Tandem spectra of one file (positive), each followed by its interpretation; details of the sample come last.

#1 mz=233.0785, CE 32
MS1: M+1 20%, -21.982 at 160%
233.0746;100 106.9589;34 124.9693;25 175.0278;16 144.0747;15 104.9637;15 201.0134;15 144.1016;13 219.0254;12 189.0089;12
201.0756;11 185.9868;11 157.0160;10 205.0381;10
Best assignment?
No annotation. Eluted at 1038 s.

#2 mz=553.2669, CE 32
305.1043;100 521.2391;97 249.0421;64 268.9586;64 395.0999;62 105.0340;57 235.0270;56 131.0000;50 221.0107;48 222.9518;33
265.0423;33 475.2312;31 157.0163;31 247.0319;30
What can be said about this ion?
No confident match or formula. The spectrum may be mixed. Eluted at 1036 s.

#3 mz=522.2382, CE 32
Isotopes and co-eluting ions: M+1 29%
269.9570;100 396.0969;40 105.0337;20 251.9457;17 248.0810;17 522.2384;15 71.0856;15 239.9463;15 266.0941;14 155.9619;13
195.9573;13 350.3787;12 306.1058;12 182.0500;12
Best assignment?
Low-mass fragments fit 71.0856 C5H11+. Eluted at 1036 s.

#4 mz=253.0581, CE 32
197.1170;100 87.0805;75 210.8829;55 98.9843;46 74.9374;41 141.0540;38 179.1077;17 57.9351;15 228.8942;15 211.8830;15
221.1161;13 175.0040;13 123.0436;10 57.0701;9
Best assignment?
Low-mass fragments fit 87.0805 C5H11O+, 57.0701 C4H9+. The spectrum may be mixed. Eluted at 1037 s.

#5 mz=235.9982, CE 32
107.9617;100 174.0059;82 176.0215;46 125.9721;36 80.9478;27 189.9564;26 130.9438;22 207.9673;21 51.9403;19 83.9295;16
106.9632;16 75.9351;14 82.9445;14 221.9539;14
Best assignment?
Reads as inorganic or metal-containing ion. The spectrum may be mixed. Eluted at 1037 s.

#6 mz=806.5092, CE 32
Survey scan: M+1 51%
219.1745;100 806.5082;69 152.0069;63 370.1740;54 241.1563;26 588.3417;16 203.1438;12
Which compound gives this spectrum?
[M+Na]+ of C48H69N3O6; best candidate, uncertain: Irganox 3114, CC(C)(C)c1cc(Cn2c(=O)n(Cc3cc(C(C)(C)C)c(O)c(C(C)(C)C)c3)c(=O)n(Cc3cc(C(C)(C)C)c(O)c(C(C)(C)C)c3)c2=O)cc(C(C)(C)C)c1O. Likely class: Benzene and substituted derivatives. Eluted at 1038 s.
Candidates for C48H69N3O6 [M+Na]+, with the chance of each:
- Irganox 3114, CC(C)(C)c1cc(Cn2c(=O)n(Cc3cc(C(C)(C)C)c(O)c(C(C)(C)C)c3)c(=O)n(Cc3cc(C(C)(C)C)c(O)c(C(C)(C)C)c3)c2=O)cc(C(C)(C)C)c1O, p=69%
- none of these, p=31%

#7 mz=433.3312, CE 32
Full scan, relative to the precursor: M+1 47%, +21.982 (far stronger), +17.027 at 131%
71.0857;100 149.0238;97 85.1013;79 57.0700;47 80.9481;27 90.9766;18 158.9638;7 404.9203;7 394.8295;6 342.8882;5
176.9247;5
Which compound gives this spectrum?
Ion C27H45O4+, likely [M+H]+ of C27H44O4; structure open. Likely class: Benzene and substituted derivatives. Eluted at 1039 s.
Candidates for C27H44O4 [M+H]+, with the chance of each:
- CC(C)CCCCCCCOC(=O)c1ccccc1C(=O)OCCCCCCC(C)C, p=14%
- 2-O-decyl 1-O-nonyl benzene-1,2-dicarboxylate, CCCCCCCCCCOC(=O)c1ccccc1C(=O)OCCCCCCCCC, p=9%
- none of these, p=77%

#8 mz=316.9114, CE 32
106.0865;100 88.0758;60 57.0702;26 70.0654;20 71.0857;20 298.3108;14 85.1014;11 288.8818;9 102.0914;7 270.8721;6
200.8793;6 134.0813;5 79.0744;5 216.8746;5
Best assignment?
Low-mass fragments fit 106.0865 C4H12NO2+, 88.0758 C4H10NO+, 57.0702 C4H9+. The spectrum may be mixed. Eluted at 1039 s.

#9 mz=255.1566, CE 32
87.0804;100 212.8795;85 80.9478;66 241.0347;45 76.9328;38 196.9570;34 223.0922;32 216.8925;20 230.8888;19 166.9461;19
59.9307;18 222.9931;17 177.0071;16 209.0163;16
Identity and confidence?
Low-mass fragments fit 87.0804 C5H11O+. The spectrum may be mixed. Eluted at 1038 s.

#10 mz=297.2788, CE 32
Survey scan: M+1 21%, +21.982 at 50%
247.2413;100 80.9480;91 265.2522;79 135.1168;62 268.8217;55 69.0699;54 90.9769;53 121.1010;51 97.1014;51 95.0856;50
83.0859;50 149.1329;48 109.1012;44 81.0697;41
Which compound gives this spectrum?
Likely the lipid FA 18:1 methyl ester (C19H36O2, [M+H]+). Eluted at 1035 s.

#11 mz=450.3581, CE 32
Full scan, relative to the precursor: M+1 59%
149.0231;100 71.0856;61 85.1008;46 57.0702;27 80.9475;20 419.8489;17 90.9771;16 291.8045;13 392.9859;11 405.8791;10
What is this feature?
Ion C27H48NO4+, likely [M+NH4]+ of C27H44O4; structure open. Likely class: Benzene and substituted derivatives. Eluted at 1035 s.
Candidates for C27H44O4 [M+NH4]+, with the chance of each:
- CC(C)CCCCCCCOC(=O)c1ccccc1C(=O)OCCCCCCC(C)C, p=11%
- none of these, p=89%

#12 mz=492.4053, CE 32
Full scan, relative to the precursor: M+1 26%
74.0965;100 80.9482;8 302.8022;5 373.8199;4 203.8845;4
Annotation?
Ranked ion formulas (unconfirmed): C30H54NO4+ 0.76. Top candidate: [M+H]+ of C30H53NO4. Low-mass fragments fit 74.0965 C4H12N+. Eluted at 1037 s.

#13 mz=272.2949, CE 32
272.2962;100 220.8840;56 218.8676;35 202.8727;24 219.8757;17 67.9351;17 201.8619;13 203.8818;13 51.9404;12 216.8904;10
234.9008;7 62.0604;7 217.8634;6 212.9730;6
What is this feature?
Reads as inorganic or metal-containing ion. The spectrum may be mixed. Eluted at 1035 s.

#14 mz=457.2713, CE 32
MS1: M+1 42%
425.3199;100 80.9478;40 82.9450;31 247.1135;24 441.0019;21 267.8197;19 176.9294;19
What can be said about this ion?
Composition C26H42KO4+; not identified further. Another ion of the same compound would help confirm this. Eluted at 1038 s.

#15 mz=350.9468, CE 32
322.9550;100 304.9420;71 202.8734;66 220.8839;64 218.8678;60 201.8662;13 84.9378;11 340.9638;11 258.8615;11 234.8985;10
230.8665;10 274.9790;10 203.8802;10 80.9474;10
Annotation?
Reads as inorganic or metal-containing ion. The spectrum may be mixed. Eluted at 1036 s.

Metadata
Sample origin: Homo sapiens
Instrument: Thermo Q Exactive HF-X Orbitrap
Birth outcome: Not-live birth
Material: seminal plasma
Clinical group: low semen quality
This injection: seminal quality: LSQ
Study: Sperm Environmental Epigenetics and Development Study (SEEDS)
